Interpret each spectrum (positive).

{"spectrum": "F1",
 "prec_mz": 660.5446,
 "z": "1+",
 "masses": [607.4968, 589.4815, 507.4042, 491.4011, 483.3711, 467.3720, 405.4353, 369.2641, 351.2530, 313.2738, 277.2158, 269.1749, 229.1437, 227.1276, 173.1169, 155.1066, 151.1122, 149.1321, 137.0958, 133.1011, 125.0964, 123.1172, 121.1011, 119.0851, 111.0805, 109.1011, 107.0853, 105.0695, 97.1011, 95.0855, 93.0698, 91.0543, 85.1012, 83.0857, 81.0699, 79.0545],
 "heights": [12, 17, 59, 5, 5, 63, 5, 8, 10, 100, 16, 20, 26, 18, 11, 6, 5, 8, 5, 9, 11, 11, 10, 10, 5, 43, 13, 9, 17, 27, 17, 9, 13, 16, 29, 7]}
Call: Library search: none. No formula scored well. Fragments with one fitting formula: 173.1169 C9H17O3+, 155.1066 C9H15O2+, 149.1321 C11H17+, 133.1011 C10H13+, 125.0964 C8H13O+, 123.1172 C9H15+, 121.1011 C9H13+, 119.0851 C9H11+, 111.0805 C7H11O+, 109.1011 C8H13+, 107.0853 C8H11+, 105.0695 C8H9+, 97.1011 C7H13+, 95.0855 C7H11+, 93.0698 C7H9+, 91.0543 C7H7+, 85.1012 C6H13+, 83.0857 C6H11+, 81.0699 C6H9+, 79.0545 C6H7+. tR 481 s.

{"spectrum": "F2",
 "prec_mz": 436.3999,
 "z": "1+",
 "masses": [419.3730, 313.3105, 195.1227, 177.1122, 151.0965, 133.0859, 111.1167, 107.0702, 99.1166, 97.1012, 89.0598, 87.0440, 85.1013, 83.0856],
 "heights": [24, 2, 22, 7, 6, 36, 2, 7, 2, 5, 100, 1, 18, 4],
 "ion": ["C24H51O5+ (loss of NH3)", "", "C8H19O5+", "", "C6H15O4+", "", "", "C4H11O3+", "", "C7H13+", "", "", "C6H13+", ""]}
Call: [M+NH4]+ of C24H50O5; probably 2-[2-[2-(2-hexadecoxyethoxy)ethoxy]ethoxy]ethanol, CCCCCCCCCCCCCCCCOCCOCCOCCOCCO or a near isomer. Class: Organooxygen compounds. (p = 0.73). tR 476 s.
Possible structures for C24H50O5 [M+NH4]+ (probability): 2-[2-[2-(2-hexadecoxyethoxy)ethoxy]ethoxy]ethanol, CCCCCCCCCCCCCCCCOCCOCCOCCOCCO (73%); none of these (27%)

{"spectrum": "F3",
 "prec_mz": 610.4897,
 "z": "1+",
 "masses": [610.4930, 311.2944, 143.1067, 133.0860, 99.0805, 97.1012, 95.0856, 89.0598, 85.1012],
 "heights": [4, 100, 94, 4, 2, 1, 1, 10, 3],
 "ion": ["C32H68NO9+ (precursor)", "C20H39O2+", "C8H15O2+", "", "", "", "", "", ""]}
Call: Tentatively CCCCCCCCCCCCCCCCCC(=O)OCCOCCOCCOCCOCCOCCOCCO or a related isomer (C32H64O9, [M+NH4]+). A better scan would help confirm this. (p = 0.62). tR 484 s.
Possible structures for C32H64O9 [M+NH4]+ (probability): CCCCCCCCCCCCCCCCCC(=O)OCCOCCOCCOCCOCCOCCOCCO (62%); none of these (38%)

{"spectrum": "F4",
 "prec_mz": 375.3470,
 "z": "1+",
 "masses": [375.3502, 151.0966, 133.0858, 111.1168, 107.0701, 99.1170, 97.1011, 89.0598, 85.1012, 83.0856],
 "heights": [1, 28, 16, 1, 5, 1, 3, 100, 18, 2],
 "ion": ["C22H47O4+ (precursor)", "C6H15O4+", "", "", "C4H11O3+", "", "", "", "C6H13+", ""]}
Call: [M+H]+ of C22H46O4; probably 2-[2-(2-hexadecoxyethoxy)ethoxy]ethanol, CCCCCCCCCCCCCCCCOCCOCCOCCO or a near isomer. Class: Organooxygen compounds. (p = 0.71). tR 478 s.
Possible structures for C22H46O4 [M+H]+ (probability): 2-[2-(2-hexadecoxyethoxy)ethoxy]ethanol, CCCCCCCCCCCCCCCCOCCOCCOCCO (71%); none of these (29%)

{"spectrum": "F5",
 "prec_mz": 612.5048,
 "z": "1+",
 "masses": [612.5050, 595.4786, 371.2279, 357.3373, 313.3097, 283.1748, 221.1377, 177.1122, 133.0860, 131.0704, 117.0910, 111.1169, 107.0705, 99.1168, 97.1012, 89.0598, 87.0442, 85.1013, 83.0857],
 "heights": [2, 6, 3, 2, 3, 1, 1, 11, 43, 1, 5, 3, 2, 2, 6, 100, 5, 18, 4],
 "ion": ["C32H70NO9+ (precursor)", "C32H67O9+ (loss of NH3)", "", "", "", "", "", "", "", "", "C6H13O2+", "", "", "", "C7H13+", "", "C4H7O2+", "C6H13+", ""]}
Call: Tentatively CCCCCCCCCCCCCCCCOCCOCCOCCOCCOCCOCCOCCOCCO or a related isomer (C32H66O9, [M+NH4]+). Class: Organooxygen compounds. (p = 0.54). tR 471 s.
Possible structures for C32H66O9 [M+NH4]+ (probability): CCCCCCCCCCCCCCCCOCCOCCOCCOCCOCCOCCOCCOCCO (54%); none of these (46%)

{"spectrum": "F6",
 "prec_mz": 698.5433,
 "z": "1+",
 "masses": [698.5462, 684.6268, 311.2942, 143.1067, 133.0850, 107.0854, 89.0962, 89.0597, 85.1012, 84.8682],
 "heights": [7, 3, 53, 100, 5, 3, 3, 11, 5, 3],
 "ion": ["C36H76NO11+ (precursor)", "", "C20H39O2+", "C8H15O2+", "C6H13O3+", "", "", "C4H9O2+", "C6H13+", ""]}
Call: Likely formula C36H72O11 ([M+NH4]+, ion C36H76NO11+). A better scan would help confirm this. (p = 0.73). tR 480 s.
Possible structures for C36H72O11 [M+NH4]+ (probability): CCCCCCCCCCCCCCCCCC(=O)OCCOCCOCCOCCOCCOCCOCCOCCOCCO (45%); none of these (55%)

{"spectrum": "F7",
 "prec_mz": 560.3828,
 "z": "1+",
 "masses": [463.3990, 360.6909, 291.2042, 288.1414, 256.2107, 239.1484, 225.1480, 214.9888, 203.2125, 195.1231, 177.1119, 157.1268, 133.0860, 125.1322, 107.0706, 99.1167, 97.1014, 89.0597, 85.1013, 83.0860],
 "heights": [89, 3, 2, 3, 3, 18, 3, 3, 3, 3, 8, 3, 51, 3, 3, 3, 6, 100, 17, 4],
 "ion": ["C26H55O6+ (loss of H3NO3S)", "", "", "", "", "C10H23O6+", "", "", "", "", "C8H17O4+", "", "C6H13O3+", "", "", "", "C7H13+", "C4H9O2+", "C6H13+", "C6H11+"]}
Call: Tentatively CCCCCCCCCCCCCCCCOCCOCCOCCOCCOCCOS(=O)(=O)O or a related isomer (C26H54O9S, [M+NH4]+). Class: Organic sulfuric acids and derivatives. (p = 0.52). tR 483 s.
Possible structures for C26H54O9S [M+NH4]+ (probability): CCCCCCCCCCCCCCCCOCCOCCOCCOCCOCCOS(=O)(=O)O (52%); CCCCCCCCC(CCCCCC)COCCOCCOCCOCCOCCOS(=O)(=O)O (5%); none of these (43%)

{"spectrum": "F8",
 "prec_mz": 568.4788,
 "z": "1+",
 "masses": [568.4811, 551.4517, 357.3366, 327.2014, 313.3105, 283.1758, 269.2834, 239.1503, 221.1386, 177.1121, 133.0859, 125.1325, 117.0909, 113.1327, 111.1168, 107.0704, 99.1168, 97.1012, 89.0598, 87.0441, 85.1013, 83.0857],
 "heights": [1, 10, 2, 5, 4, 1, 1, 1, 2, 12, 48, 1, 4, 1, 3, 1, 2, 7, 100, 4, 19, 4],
 "ion": ["C30H66NO8+ (precursor)", "C30H63O8+ (loss of NH3)", "", "C14H31O8+", "", "", "", "", "", "", "", "", "", "", "", "", "", "C7H13+", "", "C4H7O2+", "C6H13+", "C6H11+"]}
Call: Tentatively CCCCCCCCCCCCCCCCOCCOCCOCCOCCOCCOCCOCCO or a related isomer (C30H62O8, [M+NH4]+). Class: Organooxygen compounds. (p = 0.70). tR 473 s.
Possible structures for C30H62O8 [M+NH4]+ (probability): CCCCCCCCCCCCCCCCOCCOCCOCCOCCOCCOCCOCCO (70%); none of these (30%)

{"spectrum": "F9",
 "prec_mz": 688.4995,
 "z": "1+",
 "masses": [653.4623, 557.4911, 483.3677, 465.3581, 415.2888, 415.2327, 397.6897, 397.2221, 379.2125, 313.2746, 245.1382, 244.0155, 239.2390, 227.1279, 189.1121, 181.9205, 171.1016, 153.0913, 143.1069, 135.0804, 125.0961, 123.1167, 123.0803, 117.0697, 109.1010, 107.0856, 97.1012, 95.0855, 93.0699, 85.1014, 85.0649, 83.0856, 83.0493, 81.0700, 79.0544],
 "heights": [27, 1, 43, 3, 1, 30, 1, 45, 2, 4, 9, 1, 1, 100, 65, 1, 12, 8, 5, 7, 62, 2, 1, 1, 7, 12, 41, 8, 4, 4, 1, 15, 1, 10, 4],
 "ion": ["C37H65O9+ (loss of H2O + NH3)", "", "C28H51O6+", "", "", "C21H35O8+", "", "", "", "", "C12H21O5+", "", "", "C12H19O4+", "C9H17O4+", "", "C9H15O3+", "C9H13O2+", "C8H15O2+", "C9H11O+", "C8H13O+", "", "", "", "C8H13+", "C8H11+", "C7H13+", "C7H11+", "", "", "", "C6H11+", "", "C6H9+", "C6H7+"]}
Call: Best ion formula, uncertain: C37H70NO10+. tR 485 s.

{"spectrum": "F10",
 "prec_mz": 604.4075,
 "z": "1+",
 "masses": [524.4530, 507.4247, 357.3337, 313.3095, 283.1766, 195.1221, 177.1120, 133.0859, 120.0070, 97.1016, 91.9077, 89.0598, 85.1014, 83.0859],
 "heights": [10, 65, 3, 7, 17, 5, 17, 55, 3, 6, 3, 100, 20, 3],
 "ion": ["", "C28H59O7+ (loss of H3NO3S)", "", "C20H41O2+", "", "C8H19O5+", "C8H17O4+", "C6H13O3+", "", "C7H13+", "", "C4H9O2+", "C6H13+", ""]}
Call: Tentatively CCCCCCCCCCCCCCCCOCCOCCOCCOCCOCCOCCOS(=O)(=O)O or a related isomer (C28H58O10S, [M+NH4]+). Class: Organic sulfuric acids and derivatives. (p = 0.70). tR 486 s.
Possible structures for C28H58O10S [M+NH4]+ (probability): CCCCCCCCCCCCCCCCOCCOCCOCCOCCOCCOCCOS(=O)(=O)O (70%); none of these (30%)

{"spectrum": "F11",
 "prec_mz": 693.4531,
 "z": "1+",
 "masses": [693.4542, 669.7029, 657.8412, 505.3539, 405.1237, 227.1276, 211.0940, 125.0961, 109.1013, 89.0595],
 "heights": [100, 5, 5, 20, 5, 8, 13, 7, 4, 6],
 "ion": ["C37H66NaO10+ (precursor)", "", "", "C30H49O6+", "", "C12H19O4+", "C9H16NaO4+", "C8H13O+", "C8H13+", ""]}
Call: Best ion formula, uncertain: C37H66NaO10+. tR 487 s.

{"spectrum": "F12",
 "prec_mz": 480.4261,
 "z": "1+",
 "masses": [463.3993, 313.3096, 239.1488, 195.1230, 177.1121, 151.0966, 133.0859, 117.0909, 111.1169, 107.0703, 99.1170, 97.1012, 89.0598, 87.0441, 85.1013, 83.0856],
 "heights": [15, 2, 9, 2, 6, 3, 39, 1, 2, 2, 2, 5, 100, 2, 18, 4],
 "ion": ["C26H55O6+ (loss of NH3)", "", "C10H23O6+", "", "", "", "", "", "", "", "", "C7H13+", "", "", "C6H13+", ""]}
Call: Tentatively 2-[2-[2-[2-(2-hexadecoxyethoxy)ethoxy]ethoxy]ethoxy]ethanol, CCCCCCCCCCCCCCCCOCCOCCOCCOCCOCCO or a related isomer (C26H54O6, [M+NH4]+). (p = 0.56). tR 476 s.
Possible structures for C26H54O6 [M+NH4]+ (probability): 2-[2-[2-[2-(2-hexadecoxyethoxy)ethoxy]ethoxy]ethoxy]ethanol, CCCCCCCCCCCCCCCCOCCOCCOCCOCCOCCO (56%); none of these (44%)

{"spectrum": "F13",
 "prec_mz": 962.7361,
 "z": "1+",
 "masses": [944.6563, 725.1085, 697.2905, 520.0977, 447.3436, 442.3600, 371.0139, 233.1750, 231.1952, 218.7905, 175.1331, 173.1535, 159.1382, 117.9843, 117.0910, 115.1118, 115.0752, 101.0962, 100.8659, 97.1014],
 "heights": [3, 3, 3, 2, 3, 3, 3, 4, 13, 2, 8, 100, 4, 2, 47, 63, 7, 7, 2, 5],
 "ion": ["", "", "", "", "", "", "", "C12H25O4+", "C13H27O3+", "", "C9H19O3+", "C10H21O2+", "", "", "C6H13O2+", "C7H15O+", "C6H11O2+", "C6H13O+", "", "C7H13+"]}
Call: Best ion formula, uncertain: C49H104NO16+. (p = 0.50). tR 478 s.
Possible structures for C49H100O16 [M+NH4]+ (probability): CCCCOCC(C)OCC(C)OCC(C)OCC(C)OCC(C)OCC(C)OCC(C)OCC(C)OCC(C)OCC(C)OCC(C)OCC(C)OCC(C)OCC(C)OCC(C)O (in silico) (13%); none of these (87%)

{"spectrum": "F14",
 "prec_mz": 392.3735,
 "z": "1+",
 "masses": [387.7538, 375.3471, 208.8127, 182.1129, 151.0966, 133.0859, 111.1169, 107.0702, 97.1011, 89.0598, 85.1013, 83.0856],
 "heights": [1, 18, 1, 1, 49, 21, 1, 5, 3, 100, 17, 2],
 "ion": ["", "C22H47O4+ (loss of NH3)", "", "", "C6H15O4+", "", "", "C4H11O3+", "", "", "C6H13+", ""]}
Call: [M+NH4]+ of C22H46O4; probably 2-[2-(2-hexadecoxyethoxy)ethoxy]ethanol, CCCCCCCCCCCCCCCCOCCOCCOCCO or a near isomer. Class: Organooxygen compounds. (p = 0.71). tR 478 s.
Possible structures for C22H46O4 [M+NH4]+ (probability): 2-[2-(2-hexadecoxyethoxy)ethoxy]ethanol, CCCCCCCCCCCCCCCCOCCOCCOCCO (71%); none of these (29%)

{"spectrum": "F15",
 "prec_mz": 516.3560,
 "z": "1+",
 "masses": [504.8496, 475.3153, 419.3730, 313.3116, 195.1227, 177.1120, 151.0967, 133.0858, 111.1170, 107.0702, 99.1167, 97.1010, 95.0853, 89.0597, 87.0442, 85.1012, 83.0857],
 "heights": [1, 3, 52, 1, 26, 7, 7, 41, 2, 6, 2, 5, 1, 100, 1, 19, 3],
 "ion": ["", "", "C24H51O5+ (loss of H3NO3S)", "", "C8H19O5+", "C8H17O4+", "C6H15O4+", "C6H13O3+", "", "C4H11O3+", "", "C7H13+", "", "C4H9O2+", "", "C6H13+", ""]}
Call: Tentatively CCCCCCCCCCCCCCCCOCCOCCOCCOCCOS(=O)(=O)O or a related isomer (C24H50O8S, [M+NH4]+). Class: Organic sulfuric acids and derivatives. (p = 0.59). tR 476 s.
Possible structures for C24H50O8S [M+NH4]+ (probability): CCCCCCCCCCCCCCCCOCCOCCOCCOCCOS(=O)(=O)O (59%); none of these (41%)

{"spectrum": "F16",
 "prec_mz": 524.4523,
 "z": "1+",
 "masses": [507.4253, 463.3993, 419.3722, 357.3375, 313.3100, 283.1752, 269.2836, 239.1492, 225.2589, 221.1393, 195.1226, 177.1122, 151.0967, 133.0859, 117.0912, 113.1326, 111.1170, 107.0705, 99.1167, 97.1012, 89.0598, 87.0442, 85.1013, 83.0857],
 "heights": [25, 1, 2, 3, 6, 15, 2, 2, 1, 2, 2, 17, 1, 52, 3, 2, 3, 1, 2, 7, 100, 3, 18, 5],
 "ion": ["C28H59O7+ (loss of NH3)", "", "", "", "", "C12H27O7+", "", "", "", "", "", "", "", "", "", "", "", "", "", "C7H13+", "", "", "C6H13+", "C6H11+"]}
Call: Tentatively CCCCCCCCCCCCCCCCOCCOCCOCCOCCOCCOCCO or a related isomer (C28H58O7, [M+NH4]+). Class: Organooxygen compounds. (p = 0.57). tR 475 s.
Possible structures for C28H58O7 [M+NH4]+ (probability): CCCCCCCCCCCCCCCCOCCOCCOCCOCCOCCOCCO (57%); none of these (43%)

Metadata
Study organism: Homo sapiens
Acquired on: Q Exactive
Preparation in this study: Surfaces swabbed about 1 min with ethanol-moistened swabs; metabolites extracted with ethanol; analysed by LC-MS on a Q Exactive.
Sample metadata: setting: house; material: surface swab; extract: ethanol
Study: Homechem LCMS data
